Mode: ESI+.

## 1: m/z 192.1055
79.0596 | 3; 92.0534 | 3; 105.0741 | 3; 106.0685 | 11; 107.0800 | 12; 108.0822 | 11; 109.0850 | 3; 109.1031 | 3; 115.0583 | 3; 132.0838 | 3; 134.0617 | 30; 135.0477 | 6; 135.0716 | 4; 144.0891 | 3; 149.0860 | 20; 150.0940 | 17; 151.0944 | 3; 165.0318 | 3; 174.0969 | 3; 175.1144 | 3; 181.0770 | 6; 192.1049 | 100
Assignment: Formula candidates: C8H18NO2S+ (71% of fragment height). If right, neutral C8H17NO2S, [M+H]+. Assuming C8H18NO2S+: fragment formulas: 174.0969 C8H16NOS+, 150.0940 C6H16NOS+, 135.0477 C5H11O2S+, 134.0617 C5H12NOS+, 132.0838 C6H14NS+, 115.0583 C6H11S+, 109.1031 C8H13+, 108.0822 C7H10N+, 106.0685 C4H12NS+, 105.0741 C5H13S+, 92.0534 C3H10NS+. Neutral losses: C2H2O to 150.0940. RT = 2.4 min

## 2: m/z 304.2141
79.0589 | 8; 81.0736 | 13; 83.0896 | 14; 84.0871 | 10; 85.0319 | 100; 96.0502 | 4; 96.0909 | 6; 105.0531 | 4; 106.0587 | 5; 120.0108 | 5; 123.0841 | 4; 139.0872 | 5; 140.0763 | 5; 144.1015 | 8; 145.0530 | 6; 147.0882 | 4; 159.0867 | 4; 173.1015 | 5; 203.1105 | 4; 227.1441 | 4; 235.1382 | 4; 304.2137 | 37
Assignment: Ion formula probably C15H30NO5+. This scan alone may not settle the call. Much of the strong signal is not assigned to this ion. RT = 2.4 min

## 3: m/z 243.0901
79.0607 | 14; 96.0915 | 10; 103.0583 | 43; 104.0500 | 16 (C7H6N+); 105.0751 | 13; 118.0681 | 26; 119.0897 | 14; 130.0654 | 36 (C9H8N+); 132.0827 | 10 (C9H10N+); 133.0906 | 11; 143.0658 | 10; 145.0824 | 12; 157.0633 | 18; 168.0602 | 32; 170.0709 | 26 (C10H8N3+ loss of C2H3NO2); 172.0895 | 97; 173.0936 | 18; 198.0681 | 86 (C11H8N3O+ loss of CH3NO); 200.0881 | 26; 216.0776 | 100 (C11H10N3O2+ loss of HCN); 217.0846 | 15; 243.0903 | 89 (precursor)
Assignment: [M+H]+ of C12H10N4O2, probably lumichrome, Cc1cc2nc3[nH]c(=O)[nH]c(=O)c3nc2cc1C. Class: Pteridines and derivatives. (p = 0.83). RT = 2.4 min.
Candidates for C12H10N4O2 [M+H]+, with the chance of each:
- lumichrome, Cc1cc2nc3[nH]c(=O)[nH]c(=O)c3nc2cc1C, p=83%
- not listed, p=17%

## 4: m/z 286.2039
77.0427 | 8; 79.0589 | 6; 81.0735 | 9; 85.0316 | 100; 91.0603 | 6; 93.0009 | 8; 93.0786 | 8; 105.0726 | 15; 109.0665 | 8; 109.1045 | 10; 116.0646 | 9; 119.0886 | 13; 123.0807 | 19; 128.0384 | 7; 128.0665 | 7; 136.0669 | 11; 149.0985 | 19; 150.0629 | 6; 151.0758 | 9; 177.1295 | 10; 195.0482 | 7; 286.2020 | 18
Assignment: Composition C15H28NO4+; not identified further. This scan alone may not settle the call. Much of the strong signal is not assigned to this ion. RT = 2.4 min

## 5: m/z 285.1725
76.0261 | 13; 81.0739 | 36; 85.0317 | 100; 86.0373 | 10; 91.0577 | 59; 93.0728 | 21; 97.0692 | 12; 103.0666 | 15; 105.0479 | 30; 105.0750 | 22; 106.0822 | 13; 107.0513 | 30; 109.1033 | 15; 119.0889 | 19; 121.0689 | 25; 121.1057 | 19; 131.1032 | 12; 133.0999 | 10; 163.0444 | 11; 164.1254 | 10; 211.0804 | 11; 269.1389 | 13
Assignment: Ion formula probably C15H25O5+. This scan alone may not settle the call. Much of the strong signal is not assigned to this ion. RT = 2.4 min

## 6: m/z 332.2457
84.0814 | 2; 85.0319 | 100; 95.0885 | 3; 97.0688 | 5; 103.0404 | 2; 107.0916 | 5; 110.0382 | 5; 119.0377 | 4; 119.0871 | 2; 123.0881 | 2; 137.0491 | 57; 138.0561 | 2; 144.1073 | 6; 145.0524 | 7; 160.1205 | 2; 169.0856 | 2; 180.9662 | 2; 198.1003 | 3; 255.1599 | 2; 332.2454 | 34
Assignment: Composition C17H34NO5+; not identified further. This scan alone may not settle the call. Much of the strong signal is not assigned to this ion. RT = 2.5 min

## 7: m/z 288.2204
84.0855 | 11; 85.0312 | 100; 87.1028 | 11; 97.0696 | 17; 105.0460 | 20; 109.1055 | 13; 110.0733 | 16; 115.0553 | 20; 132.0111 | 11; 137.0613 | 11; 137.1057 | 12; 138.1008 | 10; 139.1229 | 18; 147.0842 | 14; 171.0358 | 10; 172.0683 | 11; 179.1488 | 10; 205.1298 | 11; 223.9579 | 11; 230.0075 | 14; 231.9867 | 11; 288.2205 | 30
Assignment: Ion formula probably C15H30NO4+. This scan alone may not settle the call. Much of the strong signal is not assigned to this ion. RT = 2.5 min

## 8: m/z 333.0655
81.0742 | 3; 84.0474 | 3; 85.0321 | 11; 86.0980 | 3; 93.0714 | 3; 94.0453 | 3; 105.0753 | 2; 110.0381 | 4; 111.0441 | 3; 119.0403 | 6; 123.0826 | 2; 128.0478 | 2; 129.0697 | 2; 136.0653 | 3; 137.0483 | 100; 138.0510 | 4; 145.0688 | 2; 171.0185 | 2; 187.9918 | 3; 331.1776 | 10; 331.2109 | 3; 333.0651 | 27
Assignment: [M+Na]+ of C12H14N4O4S; best candidate, uncertain: Sulfadimethoxine, COc1cc(NS(=O)(=O)c2ccc(N)cc2)nc(OC)n1. Class: Benzene and substituted derivatives. This ion alone may not settle the call. (p = 0.65). RT = 2.5 min

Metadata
Sample origin: Mus musculus
Instrument: maXis
Health: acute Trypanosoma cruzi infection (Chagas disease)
Material: heart tissue
Data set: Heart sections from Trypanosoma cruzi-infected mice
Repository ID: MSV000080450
